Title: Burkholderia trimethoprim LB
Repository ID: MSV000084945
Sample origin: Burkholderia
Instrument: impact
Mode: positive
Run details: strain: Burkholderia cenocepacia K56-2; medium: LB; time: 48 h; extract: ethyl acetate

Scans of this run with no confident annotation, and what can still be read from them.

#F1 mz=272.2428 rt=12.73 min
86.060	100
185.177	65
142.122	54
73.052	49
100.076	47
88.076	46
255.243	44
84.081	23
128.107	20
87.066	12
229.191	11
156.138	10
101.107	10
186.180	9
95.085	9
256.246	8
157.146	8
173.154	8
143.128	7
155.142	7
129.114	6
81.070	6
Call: By mass alone: 101.107 C5H13N2+, 84.081 C5H10N+. Commonly read as 84.081 (lysine or pipecolate immonium), though other structures fit.

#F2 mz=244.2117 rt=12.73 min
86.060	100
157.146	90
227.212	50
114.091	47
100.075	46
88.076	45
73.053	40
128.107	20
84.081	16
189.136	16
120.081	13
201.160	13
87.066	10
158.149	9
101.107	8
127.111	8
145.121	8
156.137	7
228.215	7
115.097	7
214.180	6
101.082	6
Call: By mass alone: 101.107 C5H13N2+, 84.081 C5H10N+. Commonly read as 84.081 (lysine or pipecolate immonium), though other structures fit.

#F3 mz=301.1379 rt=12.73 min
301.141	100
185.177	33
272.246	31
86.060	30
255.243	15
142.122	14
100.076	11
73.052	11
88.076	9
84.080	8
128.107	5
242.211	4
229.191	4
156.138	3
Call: By mass alone: 88.076 C4H10NO+, 86.060 C4H8NO+, 84.080 C5H10N+. Commonly read as 84.080 (lysine or pipecolate immonium), though other structures fit.

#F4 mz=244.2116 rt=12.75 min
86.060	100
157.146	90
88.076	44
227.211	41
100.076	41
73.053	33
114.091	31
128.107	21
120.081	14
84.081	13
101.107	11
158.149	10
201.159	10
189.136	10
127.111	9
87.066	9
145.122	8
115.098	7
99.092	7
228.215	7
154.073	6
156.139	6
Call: By mass alone: 101.107 C5H13N2+, 99.092 C5H11N2+.

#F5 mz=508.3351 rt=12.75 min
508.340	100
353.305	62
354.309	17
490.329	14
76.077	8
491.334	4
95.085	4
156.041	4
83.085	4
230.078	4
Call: C25H51NO7P+; most likely C25H50NO7P as [M+H]+. No structure assigned. Likely class: Glycerophospholipids.
Peaks:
- m/z 76.077 C3H10NO+
- m/z 83.085 C6H11+
- m/z 95.085 C7H11+
- m/z 156.041 C3H11NO4P+
- m/z 230.078 C6H17NO6P+
- m/z 353.305 C22H41O3+
- m/z 490.329 C25H49NO6P+ (H2O lost)
- m/z 508.340 C25H51NO7P+ precursor
Chance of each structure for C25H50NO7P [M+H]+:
- 0.15 CCCCCCCCCC=CCCCCCCCC(=O)OCC(O)COP(=O)(O)OCCNC (in silico)
- 0.04 CCCCCCC1CC1CCCCCCCCCC(=O)OCC(O)COP(=O)(O)OCCNC (in silico)
- 0.81 not listed

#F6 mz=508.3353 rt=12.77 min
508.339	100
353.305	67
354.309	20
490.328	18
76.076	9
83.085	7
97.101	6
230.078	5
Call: C25H51NO7P+; most likely C25H50NO7P as [M+H]+. No structure assigned. Likely class: Glycerophospholipids.
Peaks:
- m/z 76.076 C3H10NO+
- m/z 83.085 C6H11+
- m/z 97.101 C7H13+
- m/z 230.078 C6H17NO6P+
- m/z 353.305 C22H41O3+
- m/z 490.328 C25H49NO6P+ (H2O lost)
- m/z 508.339 C25H51NO7P+ precursor
Chance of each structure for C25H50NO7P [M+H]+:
- 0.15 CCCCCCCCCC=CCCCCCCCC(=O)OCC(O)COP(=O)(O)OCCNC (in silico)
- 0.04 CCCCCCC1CC1CCCCCCCCCC(=O)OCC(O)COP(=O)(O)OCCNC (in silico)
- 0.81 not listed

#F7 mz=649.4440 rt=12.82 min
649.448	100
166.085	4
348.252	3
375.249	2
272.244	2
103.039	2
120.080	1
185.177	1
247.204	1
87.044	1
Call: By mass alone: 103.039 C4H7O3+, 87.044 C4H7O2+.

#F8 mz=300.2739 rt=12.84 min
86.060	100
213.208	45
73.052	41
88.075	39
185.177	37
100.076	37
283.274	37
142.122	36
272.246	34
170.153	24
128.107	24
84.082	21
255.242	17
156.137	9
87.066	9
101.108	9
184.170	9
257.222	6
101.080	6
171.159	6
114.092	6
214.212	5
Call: By mass alone: 101.108 C5H13N2+, 88.075 C4H10NO+, 86.060 C4H8NO+, 84.082 C5H10N+. Commonly read as 84.082 (lysine or pipecolate immonium), though other structures fit.

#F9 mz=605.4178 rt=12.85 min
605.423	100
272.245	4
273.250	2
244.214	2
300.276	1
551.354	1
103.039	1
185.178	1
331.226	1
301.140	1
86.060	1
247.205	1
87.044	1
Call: Best ion formula, uncertain: C30H62NaO10+. This ion alone may not settle the call.
Peaks:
- m/z 87.044 C4H7O2+
- m/z 103.039 C4H7O3+
- m/z 605.423 C30H62NaO10+ precursor

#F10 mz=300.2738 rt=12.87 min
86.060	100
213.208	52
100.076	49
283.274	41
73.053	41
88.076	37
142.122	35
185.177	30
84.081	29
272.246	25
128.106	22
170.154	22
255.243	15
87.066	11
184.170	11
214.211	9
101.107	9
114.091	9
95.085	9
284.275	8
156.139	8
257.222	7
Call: By mass alone: 101.107 C5H13N2+, 88.076 C4H10NO+, 86.060 C4H8NO+, 84.081 C5H10N+. Commonly read as 84.081 (lysine or pipecolate immonium), though other structures fit.

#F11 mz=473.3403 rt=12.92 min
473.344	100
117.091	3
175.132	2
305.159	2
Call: C24H50NaO7+; most likely C24H50O7 as [M+Na]+. No structure assigned. This ion alone may not settle the call.
Peaks:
- m/z 117.091 C6H13O2+
- m/z 175.132 C9H19O3+
- m/z 305.159 C12H26NaO7+
- m/z 473.344 C24H50NaO7+ precursor

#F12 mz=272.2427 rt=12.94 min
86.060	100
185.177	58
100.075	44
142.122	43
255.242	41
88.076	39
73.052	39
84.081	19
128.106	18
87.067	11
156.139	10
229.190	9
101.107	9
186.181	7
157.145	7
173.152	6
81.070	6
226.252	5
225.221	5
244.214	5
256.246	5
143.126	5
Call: By mass alone: 101.107 C5H13N2+, 84.081 C5H10N+. Commonly read as 84.081 (lysine or pipecolate immonium), though other structures fit.

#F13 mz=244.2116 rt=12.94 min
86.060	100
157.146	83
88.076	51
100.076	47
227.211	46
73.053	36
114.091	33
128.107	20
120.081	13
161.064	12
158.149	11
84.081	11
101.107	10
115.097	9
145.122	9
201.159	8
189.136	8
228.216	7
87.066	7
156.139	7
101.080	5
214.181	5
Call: By mass alone: 101.107 C5H13N2+, 84.081 C5H10N+.

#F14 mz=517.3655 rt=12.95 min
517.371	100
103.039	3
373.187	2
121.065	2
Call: Best ion formula, uncertain: C26H54NaO8+. This ion alone may not settle the call.
Peaks:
- m/z 103.039 C4H7O3+
- m/z 121.065 C8H9O+
- m/z 517.371 C26H54NaO8+ precursor

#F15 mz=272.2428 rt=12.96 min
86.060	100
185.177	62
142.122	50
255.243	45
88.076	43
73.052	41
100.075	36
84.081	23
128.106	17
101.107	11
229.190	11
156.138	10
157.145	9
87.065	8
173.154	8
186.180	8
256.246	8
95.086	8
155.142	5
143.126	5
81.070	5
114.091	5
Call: By mass alone: 101.107 C5H13N2+, 84.081 C5H10N+. Commonly read as 84.081 (lysine or pipecolate immonium), though other structures fit.

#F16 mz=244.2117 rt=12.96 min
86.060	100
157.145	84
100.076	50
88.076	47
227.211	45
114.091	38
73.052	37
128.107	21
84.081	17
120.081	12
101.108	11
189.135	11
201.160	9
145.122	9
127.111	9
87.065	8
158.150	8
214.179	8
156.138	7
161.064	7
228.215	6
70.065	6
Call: By mass alone: 101.108 C5H13N2+, 84.081 C5H10N+, 70.065 C4H8N+. Commonly read as 84.081 (lysine or pipecolate immonium), though other structures fit.

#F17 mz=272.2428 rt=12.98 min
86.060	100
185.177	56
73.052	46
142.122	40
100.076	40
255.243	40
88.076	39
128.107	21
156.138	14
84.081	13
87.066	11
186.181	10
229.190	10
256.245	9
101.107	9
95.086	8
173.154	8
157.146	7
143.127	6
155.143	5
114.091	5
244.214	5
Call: By mass alone: 101.107 C5H13N2+, 84.081 C5H10N+.

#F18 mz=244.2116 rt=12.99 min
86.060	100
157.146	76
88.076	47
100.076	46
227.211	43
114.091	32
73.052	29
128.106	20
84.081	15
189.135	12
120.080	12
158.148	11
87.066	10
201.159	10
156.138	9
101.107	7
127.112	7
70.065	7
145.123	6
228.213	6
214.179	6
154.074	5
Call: By mass alone: 101.107 C5H13N2+, 84.081 C5H10N+. Commonly read as 84.081 (lysine or pipecolate immonium), though other structures fit.

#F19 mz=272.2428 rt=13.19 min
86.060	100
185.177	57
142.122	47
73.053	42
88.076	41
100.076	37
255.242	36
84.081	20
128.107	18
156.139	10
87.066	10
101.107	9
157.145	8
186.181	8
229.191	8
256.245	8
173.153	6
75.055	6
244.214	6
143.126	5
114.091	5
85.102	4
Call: By mass alone: 101.107 C5H13N2+, 84.081 C5H10N+, 75.055 C2H7N2O+. Commonly read as 84.081 (lysine or pipecolate immonium), though other structures fit.

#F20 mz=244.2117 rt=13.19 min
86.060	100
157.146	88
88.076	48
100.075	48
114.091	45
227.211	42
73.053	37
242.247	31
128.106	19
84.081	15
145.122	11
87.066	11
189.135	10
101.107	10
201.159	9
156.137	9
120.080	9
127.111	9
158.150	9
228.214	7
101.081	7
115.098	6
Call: By mass alone: 101.107 C5H13N2+.

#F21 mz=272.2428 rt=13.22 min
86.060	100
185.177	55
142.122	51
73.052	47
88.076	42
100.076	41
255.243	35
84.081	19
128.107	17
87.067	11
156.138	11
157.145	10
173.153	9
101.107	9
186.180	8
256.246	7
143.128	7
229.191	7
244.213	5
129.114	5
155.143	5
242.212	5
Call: By mass alone: 101.107 C5H13N2+, 84.081 C5H10N+. Commonly read as 84.081 (lysine or pipecolate immonium), though other structures fit.

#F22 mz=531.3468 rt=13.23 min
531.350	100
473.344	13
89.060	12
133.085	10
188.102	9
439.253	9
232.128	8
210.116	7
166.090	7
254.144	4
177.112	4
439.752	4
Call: [M+Na]+ of C26H52O9; a weak lead is CCCCCCCCCCCCOCCOCCOCCOCCOCCOCCOCC(=O)O or something close to it. Likely class: Carboxylic acids and derivatives. This scan alone may not settle the call.
Peaks:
- m/z 89.060 C4H9O2+
- m/z 133.085 C6H13O3+
- m/z 177.112 C8H17O4+
- m/z 531.350 C26H52NaO9+ precursor
Chance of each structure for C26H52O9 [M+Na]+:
- 0.64 CCCCCCCCCCCCOCCOCCOCCOCCOCCOCCOCC(=O)O
- 0.36 not listed
